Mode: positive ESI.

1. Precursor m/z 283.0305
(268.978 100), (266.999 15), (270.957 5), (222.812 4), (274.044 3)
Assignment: Reads as inorganic or metal-containing ion. Retention time: 472 s.

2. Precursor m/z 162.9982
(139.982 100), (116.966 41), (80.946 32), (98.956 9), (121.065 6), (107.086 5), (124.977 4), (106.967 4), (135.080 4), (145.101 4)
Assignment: Reads as inorganic or metal-containing ion. Retention time: 481 s.

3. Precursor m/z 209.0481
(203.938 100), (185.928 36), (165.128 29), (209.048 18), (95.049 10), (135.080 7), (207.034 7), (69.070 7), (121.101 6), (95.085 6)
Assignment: Reads as inorganic or metal-containing ion. Retention time: 470 s.

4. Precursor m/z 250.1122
(182.050 100) C6H8N5S+ loss of C5H8, (250.112 28) C11H16N5S+ (precursor), (69.070 15) C5H9+, (194.050 11) C7H8N5S+ loss of C4H8, (134.046 5) C5H4N5+, (219.917 3)
Assignment: Tentatively N-(3-methylbut-2-enyl)-2-methylsulfanyl-7H-purin-6-amine, CSc1nc(NCC=C(C)C)c2[nH]cnc2n1 (C11H15N5S, [M+H]+). Retention time: 484 s.
Ranked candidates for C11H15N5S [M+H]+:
  N-(3-methylbut-2-enyl)-2-methylsulfanyl-7H-purin-6-amine, CSc1nc(NCC=C(C)C)c2[nH]cnc2n1, p=61%
  none of these, p=39%

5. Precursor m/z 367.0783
(116.017 100) C4H6NOS+, (162.004 53) C5H8NOS2+, (128.017 28) C5H6NOS+, (367.078 24) C16H19N2O4S2+ (precursor), (349.067 21), (88.022 10) C3H6NS+, (100.022 9) C4H6NS+, (214.086 8) C13H12NO2+, (160.076 7) C10H10NO+, (258.057 4)
Assignment: Ion C16H19N2O4S2+, likely [M+H]+ of C16H18N2O4S2; structure open. Retention time: 474 s.

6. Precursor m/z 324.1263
(73.011 100) C3H5S+, (324.126 80) C16H22NO4S+ (precursor), (234.113 59) C13H16NO3+ loss of C3H6OS, (216.102 56) C13H14NO2+, (173.097 28) C12H13O+, (145.101 26) C11H13+, (188.107 26) C12H14NO+, (57.034 21) C3H5O+, (306.117 17) C16H20NO3S+ loss of H2O, (143.085 15) C11H11+
Assignment: Tentative composition C16H22NO4S+. Retention time: 469 s.

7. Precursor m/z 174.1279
(174.128 100) C12H16N+ (precursor), (132.081 22) C9H10N+ loss of C3H6, (159.105 8) C11H13N+•, (118.065 7) C8H8N+ loss of C4H8, (145.089 6) C10H11N+•, (57.070 5) C4H9+, (117.959 3), (144.081 3) C10H10N+ loss of C2H6, (89.964 3), (158.097 3) C11H12N+ loss of CH4
Assignment: Tentatively 2,2,4-Trimethyl-1,2-dihydroquinoline, CC1=CC(C)(C)Nc2ccccc21 (C12H15N, [M+H]+). Retention time: 470 s.
Ranked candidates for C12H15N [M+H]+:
  2,2,4-Trimethyl-1,2-dihydroquinoline, CC1=CC(C)(C)Nc2ccccc21, p=63%
  3-tert-butyl-1H-indole, CC(C)(C)c1c[nH]c2ccccc12, p=6%
  2-tert-butyl-3H-indole, CC(C)(C)C1=Nc2ccccc2C1, p=4%
  none of these, p=27%

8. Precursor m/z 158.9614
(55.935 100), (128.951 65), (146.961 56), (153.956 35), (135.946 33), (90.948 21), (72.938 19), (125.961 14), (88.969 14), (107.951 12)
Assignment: Reads as inorganic or metal-containing ion. Retention time: 460 s.

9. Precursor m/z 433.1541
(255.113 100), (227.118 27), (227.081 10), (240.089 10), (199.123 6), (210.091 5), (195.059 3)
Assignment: Formula candidates: C20H25N4O5S+, score 0.74. The first would be C20H24N4O5S as [M+H]+. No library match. Retention time: 468 s.

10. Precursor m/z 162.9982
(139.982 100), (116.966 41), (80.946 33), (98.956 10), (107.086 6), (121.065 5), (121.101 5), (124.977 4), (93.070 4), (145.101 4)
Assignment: Reads as inorganic or metal-containing ion. Retention time: 464 s.

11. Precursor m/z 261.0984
(200.082 100) C11H10N3O+ loss of CH3NO2, (174.103 98) C10H12N3+ loss of C2HNO3, (217.110 19) C11H13N4O+ loss of CO2, (226.987 4), (105.868 4), (235.248 4)
Assignment: Ion C12H13N4O3+, likely [M+H]+ of C12H12N4O3; structure open. Retention time: 475 s.

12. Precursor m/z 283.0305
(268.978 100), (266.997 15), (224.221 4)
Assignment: Reads as inorganic or metal-containing ion. Retention time: 479 s.

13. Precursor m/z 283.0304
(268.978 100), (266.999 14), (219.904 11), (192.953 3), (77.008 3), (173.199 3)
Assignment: Reads as inorganic or metal-containing ion. Retention time: 467 s.

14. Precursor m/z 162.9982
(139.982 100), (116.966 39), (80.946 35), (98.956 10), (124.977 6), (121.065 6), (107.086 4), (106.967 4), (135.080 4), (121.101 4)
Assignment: Reads as inorganic or metal-containing ion. Retention time: 454 s.

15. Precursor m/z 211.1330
(123.081 100) C8H11O+ loss of C4H8O2, (153.091 87) C9H13O2+ loss of C3H6O, (211.132 78) C12H19O3+ (precursor), (143.082 30), (111.045 24) C6H7O2+, (125.096 16) C8H13O+ loss of C4H6O2, (165.127 15) C11H17O+ loss of CH2O2, (71.050 15) C4H7O+, (151.111 14) C10H15O+ loss of C2H4O2, (95.086 10) C7H11+
Assignment: Ion C12H19O3+, likely [M+H]+ of C12H18O3; structure open. Retention time: 472 s.

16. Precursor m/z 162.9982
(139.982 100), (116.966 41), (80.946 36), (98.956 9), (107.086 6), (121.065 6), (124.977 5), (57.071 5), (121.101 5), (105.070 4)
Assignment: Reads as inorganic or metal-containing ion. Retention time: 475 s.

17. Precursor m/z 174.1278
(174.128 100) C12H16N+ (precursor), (132.081 21) C9H10N+ loss of C3H6, (159.105 8) C11H13N+•, (57.070 7) C4H9+, (118.065 6) C8H8N+ loss of C4H8, (145.089 5) C10H11N+•, (89.964 5), (135.970 3), (90.948 2), (158.097 2) C11H12N+ loss of CH4
Assignment: Tentatively 2,2,4-Trimethyl-1,2-dihydroquinoline, CC1=CC(C)(C)Nc2ccccc21 (C12H15N, [M+H]+). Retention time: 454 s.
Ranked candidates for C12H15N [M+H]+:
  2,2,4-Trimethyl-1,2-dihydroquinoline, CC1=CC(C)(C)Nc2ccccc21, p=63%
  3-tert-butyl-1H-indole, CC(C)(C)c1c[nH]c2ccccc12, p=6%
  2-tert-butyl-3H-indole, CC(C)(C)C1=Nc2ccccc2C1, p=4%
  none of these, p=27%

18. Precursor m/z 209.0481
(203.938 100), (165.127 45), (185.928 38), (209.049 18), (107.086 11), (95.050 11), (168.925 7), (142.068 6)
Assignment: Reads as inorganic or metal-containing ion. Retention time: 458 s.

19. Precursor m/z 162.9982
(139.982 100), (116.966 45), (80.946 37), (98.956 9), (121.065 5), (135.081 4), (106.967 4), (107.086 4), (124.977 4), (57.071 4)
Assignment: Reads as inorganic or metal-containing ion. Retention time: 470 s.

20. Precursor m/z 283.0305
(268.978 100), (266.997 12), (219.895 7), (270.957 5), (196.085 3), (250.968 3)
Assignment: Reads as inorganic or metal-containing ion. Retention time: 456 s.

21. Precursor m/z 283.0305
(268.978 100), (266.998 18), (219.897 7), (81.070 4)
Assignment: Reads as inorganic or metal-containing ion. This scan alone may not settle the call. Retention time: 461 s.

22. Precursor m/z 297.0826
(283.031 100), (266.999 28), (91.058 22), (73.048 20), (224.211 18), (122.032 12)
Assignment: Likely iron adduct ion: FeC10H25O4S+. Retention time: 454 s.

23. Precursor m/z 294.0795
(276.069 100) C14H14NO3S+ loss of H2O, (248.074 60) C13H14NO2S+ loss of CH2O2, (234.059 35) C12H12NO2S+ loss of C2H4O2, (230.063 34) C13H12NOS+ loss of CH2O2 + H2O, (258.058 22) C14H12NO2S+ loss of 2 H2O, (198.091 14), (219.047 10) C12H11O2S+ loss of C2H5NO2, (205.032 10) C11H9O2S+ loss of C3H7NO2, (294.080 5) C14H16NO4S+ (precursor), (236.882 4)
Assignment: Ion C14H16NO4S+, likely [M+H]+ of C14H15NO4S; structure open. Retention time: 488 s.

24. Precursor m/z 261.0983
(174.103 100) C10H12N3+ loss of C2HNO3, (200.082 92) C11H10N3O+ loss of CH3NO2, (217.108 20) C11H13N4O+ loss of CO2
Assignment: Ion C12H13N4O3+, likely [M+H]+ of C12H12N4O3; structure open. Retention time: 464 s.

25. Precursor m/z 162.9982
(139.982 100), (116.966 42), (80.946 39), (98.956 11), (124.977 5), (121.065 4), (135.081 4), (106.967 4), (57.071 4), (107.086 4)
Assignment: Reads as inorganic or metal-containing ion. Retention time: 459 s.

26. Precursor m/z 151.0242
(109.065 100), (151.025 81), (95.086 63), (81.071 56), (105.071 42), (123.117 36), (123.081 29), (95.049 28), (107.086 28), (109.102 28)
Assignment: Tentative composition C4H7O6+. May be an in-source fragment. Some main peaks are unassigned, so the spectrum may be mixed. Retention time: 455 s.

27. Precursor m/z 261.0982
(174.103 100) C10H12N3+ loss of C2HNO3, (200.082 90) C11H10N3O+ loss of CH3NO2, (217.109 21) C11H13N4O+ loss of CO2
Assignment: Ion C12H13N4O3+, likely [M+H]+ of C12H12N4O3; structure open. Retention time: 469 s.

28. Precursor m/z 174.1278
(174.128 100) C12H16N+ (precursor), (132.081 24) C9H10N+ loss of C3H6, (57.070 8) C4H9+, (159.104 7) C11H13N+•, (118.065 6) C8H8N+ loss of C4H8, (145.088 4), (144.081 3) C10H10N+ loss of C2H6, (89.964 3), (158.096 3) C11H12N+ loss of CH4, (117.959 3)
Assignment: Tentatively 2,2,4-Trimethyl-1,2-dihydroquinoline, CC1=CC(C)(C)Nc2ccccc21 (C12H15N, [M+H]+). Retention time: 465 s.
Ranked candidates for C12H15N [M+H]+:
  2,2,4-Trimethyl-1,2-dihydroquinoline, CC1=CC(C)(C)Nc2ccccc21, p=64%
  3-tert-butyl-1H-indole, CC(C)(C)c1c[nH]c2ccccc12, p=6%
  2-tert-butyl-3H-indole, CC(C)(C)C1=Nc2ccccc2C1, p=4%
  none of these, p=26%

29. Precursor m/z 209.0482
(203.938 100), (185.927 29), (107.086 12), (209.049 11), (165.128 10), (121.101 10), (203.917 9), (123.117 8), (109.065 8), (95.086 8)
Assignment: Reads as inorganic or metal-containing ion. This scan alone may not settle the call. Retention time: 481 s.

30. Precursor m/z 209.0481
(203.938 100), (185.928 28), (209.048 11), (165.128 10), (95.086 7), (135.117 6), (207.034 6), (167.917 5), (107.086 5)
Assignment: Reads as inorganic or metal-containing ion. Retention time: 486 s.

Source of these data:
Sample origin: Stanieria cyanosphaera SAG 33.87
Mass spectrometer: Q Exactive HF
Extract: solid-phase extraction of supernatant
Material: culture supernatant (SPE)
Method: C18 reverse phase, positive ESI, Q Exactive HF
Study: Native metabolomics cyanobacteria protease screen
